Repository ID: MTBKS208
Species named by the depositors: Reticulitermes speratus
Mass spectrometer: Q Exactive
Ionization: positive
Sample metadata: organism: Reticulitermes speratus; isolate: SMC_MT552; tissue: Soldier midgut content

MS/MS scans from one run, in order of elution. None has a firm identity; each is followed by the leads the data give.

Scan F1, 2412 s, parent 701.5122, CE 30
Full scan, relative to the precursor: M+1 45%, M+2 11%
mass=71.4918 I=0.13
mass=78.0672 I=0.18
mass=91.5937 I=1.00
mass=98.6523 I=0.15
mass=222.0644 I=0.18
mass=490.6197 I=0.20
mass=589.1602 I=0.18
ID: The ion is C41H74KO6+. Another ion of the same compound would help confirm this. Some main peaks are unassigned, so the spectrum may be mixed.

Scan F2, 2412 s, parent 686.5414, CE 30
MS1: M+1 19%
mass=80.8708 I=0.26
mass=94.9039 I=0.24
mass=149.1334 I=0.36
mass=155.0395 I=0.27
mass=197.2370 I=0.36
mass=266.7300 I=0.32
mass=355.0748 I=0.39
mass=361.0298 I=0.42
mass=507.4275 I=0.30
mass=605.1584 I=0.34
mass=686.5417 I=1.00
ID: The ion is C41H74NaO6+. The selected precursor is its M+1 isotope peak.

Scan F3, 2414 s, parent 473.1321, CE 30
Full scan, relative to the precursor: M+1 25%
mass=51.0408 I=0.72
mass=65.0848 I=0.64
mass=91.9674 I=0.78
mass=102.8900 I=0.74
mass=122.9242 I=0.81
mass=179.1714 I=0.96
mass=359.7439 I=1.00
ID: The ion is C21H26KN2O8+. Another ion of the same compound would help confirm this. Some main peaks are unassigned, so the spectrum may be mixed.

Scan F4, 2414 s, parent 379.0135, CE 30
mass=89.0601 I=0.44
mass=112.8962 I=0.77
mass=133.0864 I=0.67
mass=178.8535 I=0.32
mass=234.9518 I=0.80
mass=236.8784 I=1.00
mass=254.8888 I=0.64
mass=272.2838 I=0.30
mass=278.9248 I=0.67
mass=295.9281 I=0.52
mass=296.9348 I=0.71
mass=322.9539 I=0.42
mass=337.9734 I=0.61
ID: Likely inorganic or metal-containing ion.

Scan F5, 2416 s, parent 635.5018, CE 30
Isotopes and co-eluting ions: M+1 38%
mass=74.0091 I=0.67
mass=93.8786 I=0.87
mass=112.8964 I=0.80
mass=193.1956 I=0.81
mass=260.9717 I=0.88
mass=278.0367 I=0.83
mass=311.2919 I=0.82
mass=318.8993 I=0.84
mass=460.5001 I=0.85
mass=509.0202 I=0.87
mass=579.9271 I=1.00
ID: The ion is C37H72KO5+. Another ion of the same compound would help confirm this. Some main peaks are unassigned, so the spectrum may be mixed.

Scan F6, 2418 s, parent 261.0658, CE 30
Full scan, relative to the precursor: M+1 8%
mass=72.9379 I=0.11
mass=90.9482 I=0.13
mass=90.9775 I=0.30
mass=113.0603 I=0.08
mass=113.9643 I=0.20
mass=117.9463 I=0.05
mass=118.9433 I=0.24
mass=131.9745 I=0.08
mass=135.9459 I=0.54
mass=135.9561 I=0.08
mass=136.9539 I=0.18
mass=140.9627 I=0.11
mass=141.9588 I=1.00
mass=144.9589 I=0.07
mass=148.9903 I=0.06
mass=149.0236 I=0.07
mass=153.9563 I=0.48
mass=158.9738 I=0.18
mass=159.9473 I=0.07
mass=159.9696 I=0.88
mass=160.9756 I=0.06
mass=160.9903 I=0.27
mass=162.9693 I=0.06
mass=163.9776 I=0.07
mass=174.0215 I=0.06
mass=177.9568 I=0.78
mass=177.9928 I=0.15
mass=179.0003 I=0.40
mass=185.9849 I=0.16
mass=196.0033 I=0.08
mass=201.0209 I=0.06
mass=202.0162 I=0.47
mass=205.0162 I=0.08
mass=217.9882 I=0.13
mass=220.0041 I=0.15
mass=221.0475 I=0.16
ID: Likely iron adduct ion: FeC9H19NO4+.

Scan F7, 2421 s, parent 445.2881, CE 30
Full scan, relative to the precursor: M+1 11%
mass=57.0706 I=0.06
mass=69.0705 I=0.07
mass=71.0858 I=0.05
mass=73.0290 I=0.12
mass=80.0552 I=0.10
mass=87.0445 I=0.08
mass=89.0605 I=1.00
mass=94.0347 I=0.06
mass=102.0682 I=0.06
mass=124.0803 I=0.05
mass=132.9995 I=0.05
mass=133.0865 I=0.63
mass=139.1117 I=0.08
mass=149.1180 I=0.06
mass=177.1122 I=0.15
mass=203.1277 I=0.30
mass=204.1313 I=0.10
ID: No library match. No confident formula.

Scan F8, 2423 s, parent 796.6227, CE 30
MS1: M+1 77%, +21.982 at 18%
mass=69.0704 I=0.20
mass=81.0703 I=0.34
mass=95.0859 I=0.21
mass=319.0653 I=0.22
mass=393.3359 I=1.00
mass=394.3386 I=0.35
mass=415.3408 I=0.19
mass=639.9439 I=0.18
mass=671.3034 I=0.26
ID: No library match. No confident formula.

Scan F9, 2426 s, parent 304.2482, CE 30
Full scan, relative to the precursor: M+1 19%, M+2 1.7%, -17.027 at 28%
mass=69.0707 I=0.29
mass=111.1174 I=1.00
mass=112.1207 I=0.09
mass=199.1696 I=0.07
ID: Likely 2,2,4-Trimethyl-1,3-pentadienol diisobutyrate, CC(C)C(=O)OCC(C)(C)C(OC(=O)C(C)C)C(C)C (C16H30O4, [M+NH4]+). Class: Carboxylic acids and derivatives.
Assigned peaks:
  69.0707 C5H9+
  111.1174 C8H15+
  199.1696 C12H23O2+
Chance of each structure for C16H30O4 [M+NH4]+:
  2,2,4-Trimethyl-1,3-pentadienol diisobutyrate, CC(C)C(=O)OCC(C)(C)C(OC(=O)C(C)C)C(C)C, p=0.87
  (3-butanoyloxy-2,2,4-trimethylpentyl) butanoate, CCCC(=O)OCC(C)(C)C(OC(=O)CCC)C(C)C, p=0.04
  other, p=0.09

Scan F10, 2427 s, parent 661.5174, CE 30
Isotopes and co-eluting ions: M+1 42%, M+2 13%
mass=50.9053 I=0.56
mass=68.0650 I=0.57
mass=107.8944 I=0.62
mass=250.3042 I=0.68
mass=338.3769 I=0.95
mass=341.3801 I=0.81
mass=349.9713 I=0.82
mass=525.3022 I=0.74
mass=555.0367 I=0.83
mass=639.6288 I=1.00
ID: The ion is C39H74KO5+. Another ion of the same compound would help confirm this. Some main peaks are unassigned, so the spectrum may be mixed.

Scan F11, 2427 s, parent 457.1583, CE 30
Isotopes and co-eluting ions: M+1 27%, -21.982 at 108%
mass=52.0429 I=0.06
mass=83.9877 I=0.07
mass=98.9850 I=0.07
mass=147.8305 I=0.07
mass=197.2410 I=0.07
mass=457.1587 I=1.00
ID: The ion is C21H26N2NaO8+. Another ion of the same compound would help confirm this.

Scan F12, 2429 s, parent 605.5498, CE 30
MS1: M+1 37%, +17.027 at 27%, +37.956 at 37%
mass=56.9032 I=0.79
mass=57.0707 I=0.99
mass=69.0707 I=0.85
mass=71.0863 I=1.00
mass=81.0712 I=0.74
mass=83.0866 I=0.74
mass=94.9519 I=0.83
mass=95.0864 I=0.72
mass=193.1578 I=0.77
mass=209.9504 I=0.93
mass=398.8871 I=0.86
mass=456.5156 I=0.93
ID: Best ion formula, uncertain: C39H73O4+.

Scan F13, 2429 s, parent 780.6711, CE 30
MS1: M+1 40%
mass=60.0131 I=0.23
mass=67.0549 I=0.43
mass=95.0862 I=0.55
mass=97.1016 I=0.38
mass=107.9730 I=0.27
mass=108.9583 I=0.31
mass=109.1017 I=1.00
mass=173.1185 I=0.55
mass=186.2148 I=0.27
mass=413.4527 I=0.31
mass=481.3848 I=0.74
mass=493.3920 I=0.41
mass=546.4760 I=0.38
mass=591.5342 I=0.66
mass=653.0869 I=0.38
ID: The ion is C47H90NO7+.

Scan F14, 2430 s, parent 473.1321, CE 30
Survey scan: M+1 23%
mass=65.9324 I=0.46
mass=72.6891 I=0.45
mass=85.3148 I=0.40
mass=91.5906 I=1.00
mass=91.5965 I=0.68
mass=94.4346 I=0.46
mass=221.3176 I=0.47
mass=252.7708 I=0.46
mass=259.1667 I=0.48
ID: The ion is C21H26KN2O8+. Another ion of the same compound would help confirm this. Some main peaks are unassigned, so the spectrum may be mixed.

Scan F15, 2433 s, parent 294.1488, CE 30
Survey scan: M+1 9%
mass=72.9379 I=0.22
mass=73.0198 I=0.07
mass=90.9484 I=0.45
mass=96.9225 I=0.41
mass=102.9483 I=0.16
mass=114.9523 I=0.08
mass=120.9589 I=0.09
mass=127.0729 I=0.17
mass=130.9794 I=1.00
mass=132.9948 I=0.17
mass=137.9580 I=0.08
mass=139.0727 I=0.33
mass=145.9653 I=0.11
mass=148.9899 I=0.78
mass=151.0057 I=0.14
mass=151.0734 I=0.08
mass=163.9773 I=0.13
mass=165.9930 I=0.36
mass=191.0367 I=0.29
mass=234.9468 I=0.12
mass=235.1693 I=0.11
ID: Likely iron adduct ion: FeC12H30O4+. This scan alone may not settle the call.

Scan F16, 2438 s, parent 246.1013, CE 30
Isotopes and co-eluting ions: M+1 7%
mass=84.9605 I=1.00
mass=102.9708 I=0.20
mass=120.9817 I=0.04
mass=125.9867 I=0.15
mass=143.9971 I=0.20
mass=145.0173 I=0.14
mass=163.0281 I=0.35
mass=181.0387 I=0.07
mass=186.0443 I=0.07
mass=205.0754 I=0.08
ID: Likely calcium adduct ion: CaC9H20NO4+.
